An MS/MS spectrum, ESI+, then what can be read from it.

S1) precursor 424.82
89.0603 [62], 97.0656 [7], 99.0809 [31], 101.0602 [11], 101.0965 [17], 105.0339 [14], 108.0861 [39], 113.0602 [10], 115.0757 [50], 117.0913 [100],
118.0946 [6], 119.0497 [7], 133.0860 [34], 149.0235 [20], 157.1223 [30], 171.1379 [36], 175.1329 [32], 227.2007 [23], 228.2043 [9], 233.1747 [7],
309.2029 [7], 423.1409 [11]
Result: Small ions: 117.0913 C6H13O2+, 115.0757 C6H11O2+, 113.0602 C6H9O2+, 101.0965 C6H13O+, 101.0602 C5H9O2+, 99.0809 C6H11O+, 97.0656 C6H9O+, 89.0603 C4H9O2+. Commonly read as 89.0603 (polyethylene glycol unit), though other structures fit. No confident formula. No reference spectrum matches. Retention 22.8 min.

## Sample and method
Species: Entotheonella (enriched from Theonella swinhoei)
Acquired on: Q Exactive
Preparation in this study: Whole sponge extracts and extracts of Entotheonella-enriched cell fractions from differential centrifugation; UPLC-MS/MS or nanoLC-MS/MS on a Q Exactive.
Dataset: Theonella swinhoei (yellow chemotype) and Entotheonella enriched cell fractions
